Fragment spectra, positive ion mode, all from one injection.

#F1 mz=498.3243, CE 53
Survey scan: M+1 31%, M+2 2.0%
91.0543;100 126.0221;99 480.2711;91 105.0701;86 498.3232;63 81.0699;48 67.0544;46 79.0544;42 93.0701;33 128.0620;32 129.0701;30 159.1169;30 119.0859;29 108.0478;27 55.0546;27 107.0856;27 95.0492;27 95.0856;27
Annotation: Low-mass fragments fit 159.1169 C12H15+, 129.0701 C10H9+, 119.0859 C9H11+, 107.0856 C8H11+, 105.0701 C8H9+, 95.0856 C7H11+, 95.0492 C6H7O+, 93.0701 C7H9+, 91.0543 C7H7+, 81.0699 C6H9+, 79.0544 C6H7+, 67.0544 C5H7+, 55.0546 C4H7+. Often a marker: 91.0543 (benzyl or tropylium); isomers are possible. No confident formula. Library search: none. Eluted at 5.6 min.

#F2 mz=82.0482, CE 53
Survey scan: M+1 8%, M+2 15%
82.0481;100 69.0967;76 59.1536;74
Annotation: Ion formula C4H5N2+; adduct and structure open. What was isolated is the M+1 isotope of that ion. Eluted at 5.4 min.

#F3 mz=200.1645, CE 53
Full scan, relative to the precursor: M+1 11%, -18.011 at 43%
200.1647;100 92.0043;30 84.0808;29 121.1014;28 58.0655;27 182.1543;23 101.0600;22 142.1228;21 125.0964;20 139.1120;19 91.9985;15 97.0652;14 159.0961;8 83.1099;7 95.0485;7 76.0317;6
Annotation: Best ion formula, uncertain: C11H22NO2+. Eluted at 5.5 min.
Peak formulas, by exact mass: 58.0655 C3H8N+ loss of C8H14O2; 76.0317 C6H4+•; 84.0808 C5H10N+ loss of C6H12O2; 95.0485 C6H7O+ loss of C5H15NO; 97.0652 C6H9O+ loss of C5H13NO; 101.0600 C5H9O2+ loss of C6H13N; 121.1014 C9H13+ loss of C2H9NO2; 125.0964 C8H13O+ loss of C3H9NO; 139.1120 C9H15O+ loss of C2H7NO; 142.1228 C8H16NO+ loss of C3H6O; 182.1543 C11H20NO+ loss of H2O; 200.1647 precursor

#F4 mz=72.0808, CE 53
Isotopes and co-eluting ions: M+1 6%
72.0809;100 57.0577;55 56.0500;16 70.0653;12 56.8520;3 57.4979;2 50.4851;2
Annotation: Ion formula C4H10N+; adduct and structure open. Eluted at 5.6 min.
Peak formulas, by exact mass: 56.0500 C3H6N+ loss of CH4; 72.0809 precursor

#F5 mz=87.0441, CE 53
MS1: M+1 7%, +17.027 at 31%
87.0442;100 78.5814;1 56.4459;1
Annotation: Best ion formula, uncertain: C4H7O2+. Possibly formed in the source. Eluted at 5.6 min.

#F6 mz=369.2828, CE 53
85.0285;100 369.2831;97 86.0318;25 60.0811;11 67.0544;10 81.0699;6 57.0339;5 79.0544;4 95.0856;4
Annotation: Ion formula C21H38NO4+; adduct and structure open. Likely class: Fatty Acyls. What was isolated is the M+1 isotope of that ion. Eluted at 5.5 min.

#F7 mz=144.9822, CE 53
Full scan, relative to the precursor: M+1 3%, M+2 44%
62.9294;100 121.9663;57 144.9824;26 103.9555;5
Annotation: Reads as inorganic or metal-containing ion. Eluted at 5.5 min.

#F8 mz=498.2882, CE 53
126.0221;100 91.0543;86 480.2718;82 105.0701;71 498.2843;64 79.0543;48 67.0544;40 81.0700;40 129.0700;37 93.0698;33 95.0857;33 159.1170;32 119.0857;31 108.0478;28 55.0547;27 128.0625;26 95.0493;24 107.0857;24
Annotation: Low-mass fragments fit 159.1170 C12H15+, 129.0700 C10H9+, 119.0857 C9H11+, 107.0857 C8H11+, 105.0701 C8H9+, 95.0857 C7H11+, 95.0493 C6H7O+, 93.0698 C7H9+, 91.0543 C7H7+, 81.0700 C6H9+, 79.0543 C6H7+, 67.0544 C5H7+, 55.0547 C4H7+. Often a marker: 91.0543 (benzyl or tropylium); isomers are possible. No confident formula. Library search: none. The spectrum may be mixed. Eluted at 5.6 min.

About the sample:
Sample origin: Mus musculus
Mass spectrometer: Thermo Q Exactive Orbitrap
Sample: time: 4 h after injection; dose: 3 µg per mouse; material: duodenum intestinal content; treatment: intracerebroventricular leptin; treatment group: Leptin; chromatography: HILIC; Merck SeQuant ZIC-HILIC (150 x 2.1 mm, 5 µm)
Study: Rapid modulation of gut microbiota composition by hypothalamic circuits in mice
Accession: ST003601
